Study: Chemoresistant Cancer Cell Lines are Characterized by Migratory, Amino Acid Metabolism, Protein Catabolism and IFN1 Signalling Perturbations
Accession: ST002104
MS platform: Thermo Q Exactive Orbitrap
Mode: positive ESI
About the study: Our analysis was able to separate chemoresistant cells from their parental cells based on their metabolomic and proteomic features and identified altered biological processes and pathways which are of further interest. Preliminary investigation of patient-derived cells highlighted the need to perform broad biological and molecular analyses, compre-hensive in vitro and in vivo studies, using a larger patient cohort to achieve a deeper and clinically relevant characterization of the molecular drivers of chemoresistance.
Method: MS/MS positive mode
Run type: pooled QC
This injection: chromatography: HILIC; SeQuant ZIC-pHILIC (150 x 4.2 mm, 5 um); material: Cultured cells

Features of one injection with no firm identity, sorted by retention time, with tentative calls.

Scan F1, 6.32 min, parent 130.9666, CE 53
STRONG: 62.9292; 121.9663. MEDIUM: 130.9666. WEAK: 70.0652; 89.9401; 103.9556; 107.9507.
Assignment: Likely copper adduct ion: CuC3H4N2+.

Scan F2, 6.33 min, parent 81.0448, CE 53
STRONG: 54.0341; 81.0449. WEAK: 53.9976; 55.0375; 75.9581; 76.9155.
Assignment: Likely formula C4H4N2 ([M+H]+, ion C4H5N2+).
Peak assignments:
m/z 54.0341 C3H4N+
m/z 81.0449 C4H5N2+ (precursor)
Candidates, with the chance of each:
Pyrimidine, c1cncnc1 as [M+H]+ (18%)
1H-imidazol-5-ylmethanol, OCc1cnc[nH]1 as [M+H-H2O]+ (7%)
Pyrazine, c1cnccn1 as [M+H]+ (3%)
something else (72%)

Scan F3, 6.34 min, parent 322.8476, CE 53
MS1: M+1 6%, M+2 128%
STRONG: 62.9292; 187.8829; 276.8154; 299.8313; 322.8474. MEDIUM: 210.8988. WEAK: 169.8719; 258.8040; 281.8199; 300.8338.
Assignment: Likely inorganic or metal-containing ion.

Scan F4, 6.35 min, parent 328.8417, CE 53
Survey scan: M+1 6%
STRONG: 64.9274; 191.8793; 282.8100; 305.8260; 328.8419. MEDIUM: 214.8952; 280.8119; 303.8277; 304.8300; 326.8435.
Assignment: Likely inorganic or metal-containing ion.

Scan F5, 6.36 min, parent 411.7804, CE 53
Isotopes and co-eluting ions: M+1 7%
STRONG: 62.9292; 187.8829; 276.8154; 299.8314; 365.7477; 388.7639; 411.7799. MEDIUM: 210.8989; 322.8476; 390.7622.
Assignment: Likely inorganic or metal-containing ion.

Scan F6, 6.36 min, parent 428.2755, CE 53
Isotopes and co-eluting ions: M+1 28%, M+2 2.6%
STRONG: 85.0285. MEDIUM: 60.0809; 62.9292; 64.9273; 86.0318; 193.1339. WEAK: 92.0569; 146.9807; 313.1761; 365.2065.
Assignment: By mass alone: 85.0285 C4H5O2+, 60.0809 C3H10N+. Formula candidates: C21H38N3O6+ (score 0.45, explains 53%). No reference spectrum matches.

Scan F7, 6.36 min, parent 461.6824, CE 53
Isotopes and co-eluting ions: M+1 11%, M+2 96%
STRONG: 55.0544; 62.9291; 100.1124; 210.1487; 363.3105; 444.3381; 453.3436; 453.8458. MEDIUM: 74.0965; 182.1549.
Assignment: By mass alone: 100.1124 C6H14N+, 74.0965 C4H12N+, 55.0544 C4H7+. Formula: undetermined. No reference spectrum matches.

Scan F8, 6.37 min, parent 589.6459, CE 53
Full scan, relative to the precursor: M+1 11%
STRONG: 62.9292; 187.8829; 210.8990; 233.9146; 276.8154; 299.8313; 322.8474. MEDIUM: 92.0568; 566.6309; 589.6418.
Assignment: Likely inorganic or metal-containing ion.

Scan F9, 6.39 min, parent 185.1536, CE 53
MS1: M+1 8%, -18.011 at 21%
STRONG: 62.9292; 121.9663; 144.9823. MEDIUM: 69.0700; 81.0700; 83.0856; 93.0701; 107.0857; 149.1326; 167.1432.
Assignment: Ion formula C11H21O2+; adduct and structure open. Some main peaks are unassigned, so the spectrum may be mixed.

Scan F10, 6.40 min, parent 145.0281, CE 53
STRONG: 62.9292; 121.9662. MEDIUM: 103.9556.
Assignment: Likely inorganic or metal-containing ion. The spectrum may be mixed.

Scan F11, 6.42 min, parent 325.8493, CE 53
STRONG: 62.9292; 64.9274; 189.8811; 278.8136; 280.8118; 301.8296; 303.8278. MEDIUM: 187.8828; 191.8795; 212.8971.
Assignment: Likely inorganic or metal-containing ion.

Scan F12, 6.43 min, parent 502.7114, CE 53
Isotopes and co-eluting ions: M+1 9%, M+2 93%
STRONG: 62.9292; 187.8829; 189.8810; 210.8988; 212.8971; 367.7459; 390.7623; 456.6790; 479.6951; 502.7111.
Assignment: Likely inorganic or metal-containing ion.

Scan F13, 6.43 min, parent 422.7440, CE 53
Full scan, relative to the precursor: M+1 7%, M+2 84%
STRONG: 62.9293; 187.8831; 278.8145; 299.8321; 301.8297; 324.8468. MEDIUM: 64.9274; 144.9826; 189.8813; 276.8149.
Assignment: Likely inorganic or metal-containing ion.

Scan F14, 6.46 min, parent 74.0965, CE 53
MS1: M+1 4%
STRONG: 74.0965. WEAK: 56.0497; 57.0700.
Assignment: Ion formula C4H12N+; adduct and structure open.

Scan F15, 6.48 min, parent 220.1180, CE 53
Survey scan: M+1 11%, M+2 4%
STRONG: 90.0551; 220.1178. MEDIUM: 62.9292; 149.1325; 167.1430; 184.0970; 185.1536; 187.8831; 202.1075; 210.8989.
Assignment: [M+H]+ of C9H17NO5; best candidate, uncertain: pantothenic acid, CC(C)(CO)C(O)C(=O)NCCC(=O)O.
Peak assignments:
m/z 90.0551 C3H8NO2+
m/z 184.0970 C9H14NO3+
m/z 202.1075 C9H16NO4+
m/z 220.1178 C9H18NO5+ (precursor)
Candidates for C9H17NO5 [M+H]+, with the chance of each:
pantothenic acid, CC(C)(CO)C(O)C(=O)NCCC(=O)O (58%)
something else (42%)

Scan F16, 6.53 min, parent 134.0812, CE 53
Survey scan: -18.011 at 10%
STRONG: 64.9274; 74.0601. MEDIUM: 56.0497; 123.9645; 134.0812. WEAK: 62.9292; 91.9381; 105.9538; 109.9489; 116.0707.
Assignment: Tentative composition C5H12NO3+. Some main peaks are unassigned, so the spectrum may be mixed.

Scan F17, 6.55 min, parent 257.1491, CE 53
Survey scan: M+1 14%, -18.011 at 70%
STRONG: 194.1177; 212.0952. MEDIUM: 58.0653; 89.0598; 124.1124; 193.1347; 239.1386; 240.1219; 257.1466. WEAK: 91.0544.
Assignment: Neutral losses: NH3 to 240.1219, H2O to 239.1386. By mass alone: 124.1124 C8H14N+, 91.0544 C7H7+, 89.0598 C4H9O2+, 58.0653 C3H8N+. Formula: undetermined. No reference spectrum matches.

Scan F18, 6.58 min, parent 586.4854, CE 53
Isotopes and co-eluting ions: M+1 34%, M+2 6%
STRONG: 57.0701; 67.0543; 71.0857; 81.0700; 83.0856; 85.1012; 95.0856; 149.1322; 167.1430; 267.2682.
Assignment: By mass alone: 167.1430 C11H19O+, 149.1322 C11H17+, 95.0856 C7H11+, 85.1012 C6H13+, 83.0856 C6H11+, 81.0700 C6H9+, 71.0857 C5H11+, 67.0543 C5H7+, 57.0701 C4H9+. Formula candidates: C34H68NO4S+ (score 0.14, explains 84%). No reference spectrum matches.

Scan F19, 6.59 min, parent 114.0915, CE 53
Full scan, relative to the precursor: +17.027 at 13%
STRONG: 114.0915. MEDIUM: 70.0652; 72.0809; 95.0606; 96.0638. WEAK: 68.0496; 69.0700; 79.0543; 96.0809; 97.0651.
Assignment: Ion formula C6H12NO+; adduct and structure open. Possibly formed in the source.
Peak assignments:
m/z 68.0496 C4H6N+
m/z 69.0700 C5H9+
m/z 70.0652 C4H8N+
m/z 72.0809 C4H10N+
m/z 79.0543 C6H7+
m/z 96.0809 C6H10N+
m/z 114.0915 C6H12NO+ (precursor)

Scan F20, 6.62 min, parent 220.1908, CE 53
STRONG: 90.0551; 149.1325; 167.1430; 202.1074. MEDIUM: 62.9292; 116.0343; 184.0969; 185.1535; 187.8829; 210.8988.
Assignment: Tentative composition C11H26NO3+. The spectrum may be mixed.
Peak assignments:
m/z 149.1325 C11H17+
m/z 167.1430 C11H19O+
m/z 185.1535 C11H21O2+

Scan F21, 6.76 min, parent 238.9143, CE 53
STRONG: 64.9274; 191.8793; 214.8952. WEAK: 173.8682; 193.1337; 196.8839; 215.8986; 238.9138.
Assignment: Likely inorganic or metal-containing ion. The spectrum may be mixed.

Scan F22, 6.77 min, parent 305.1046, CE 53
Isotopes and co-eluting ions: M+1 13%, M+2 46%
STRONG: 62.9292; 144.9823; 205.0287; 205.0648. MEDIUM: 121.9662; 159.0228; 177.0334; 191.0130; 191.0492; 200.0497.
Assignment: Formula: undetermined. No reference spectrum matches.

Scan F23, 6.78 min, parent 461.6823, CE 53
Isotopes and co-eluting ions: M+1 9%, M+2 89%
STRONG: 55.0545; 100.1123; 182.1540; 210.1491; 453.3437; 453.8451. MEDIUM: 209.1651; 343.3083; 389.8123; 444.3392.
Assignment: By mass alone: 100.1123 C6H14N+, 55.0545 C4H7+. Formula: undetermined. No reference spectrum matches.

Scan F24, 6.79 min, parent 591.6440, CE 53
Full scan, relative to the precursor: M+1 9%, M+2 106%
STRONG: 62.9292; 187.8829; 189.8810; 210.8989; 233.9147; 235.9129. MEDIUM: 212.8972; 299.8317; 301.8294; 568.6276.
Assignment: Likely inorganic or metal-containing ion.

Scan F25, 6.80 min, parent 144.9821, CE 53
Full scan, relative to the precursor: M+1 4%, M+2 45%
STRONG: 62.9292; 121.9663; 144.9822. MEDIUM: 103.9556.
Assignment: Likely inorganic or metal-containing ion.

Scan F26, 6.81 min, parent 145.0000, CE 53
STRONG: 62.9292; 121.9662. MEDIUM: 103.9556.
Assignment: Likely inorganic or metal-containing ion. The spectrum may be mixed.

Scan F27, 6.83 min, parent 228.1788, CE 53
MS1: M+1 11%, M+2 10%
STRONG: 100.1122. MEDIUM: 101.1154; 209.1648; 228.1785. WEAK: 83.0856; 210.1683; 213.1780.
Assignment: [M+H]+ of C12H22N2O2; best candidate, uncertain: 1,8-diazacyclotetradecane-2,7-dione, O=C1CCCCC(=O)NCCCCCCN1. The selected precursor is its M+1 isotope peak.

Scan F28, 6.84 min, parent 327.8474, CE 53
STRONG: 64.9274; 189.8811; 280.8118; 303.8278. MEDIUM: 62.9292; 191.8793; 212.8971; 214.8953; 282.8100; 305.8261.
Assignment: Likely inorganic or metal-containing ion.

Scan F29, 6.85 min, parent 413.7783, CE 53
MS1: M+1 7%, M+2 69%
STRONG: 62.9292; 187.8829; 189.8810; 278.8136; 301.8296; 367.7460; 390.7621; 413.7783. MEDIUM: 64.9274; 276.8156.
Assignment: Likely inorganic or metal-containing ion.

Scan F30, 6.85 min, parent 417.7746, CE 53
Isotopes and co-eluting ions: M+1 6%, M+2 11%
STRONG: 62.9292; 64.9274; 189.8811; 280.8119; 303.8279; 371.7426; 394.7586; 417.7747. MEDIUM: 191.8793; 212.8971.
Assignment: Likely inorganic or metal-containing ion.

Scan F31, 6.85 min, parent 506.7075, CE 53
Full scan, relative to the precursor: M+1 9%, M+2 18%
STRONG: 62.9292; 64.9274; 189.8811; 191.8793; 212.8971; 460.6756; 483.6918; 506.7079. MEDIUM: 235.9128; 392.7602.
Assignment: Likely inorganic or metal-containing ion.

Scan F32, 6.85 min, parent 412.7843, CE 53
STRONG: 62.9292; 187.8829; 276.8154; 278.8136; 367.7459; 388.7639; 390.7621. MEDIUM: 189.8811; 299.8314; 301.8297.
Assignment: Likely inorganic or metal-containing ion.

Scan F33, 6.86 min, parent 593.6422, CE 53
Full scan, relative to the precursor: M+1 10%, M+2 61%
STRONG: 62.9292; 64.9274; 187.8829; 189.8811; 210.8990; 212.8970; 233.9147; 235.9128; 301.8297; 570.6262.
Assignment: Likely inorganic or metal-containing ion.

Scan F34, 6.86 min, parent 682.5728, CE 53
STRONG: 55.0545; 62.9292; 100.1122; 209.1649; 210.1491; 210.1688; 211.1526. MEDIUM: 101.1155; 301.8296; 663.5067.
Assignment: By mass alone: 100.1122 C6H14N+, 55.0545 C4H7+. Formula: undetermined. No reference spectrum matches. The spectrum may be mixed.
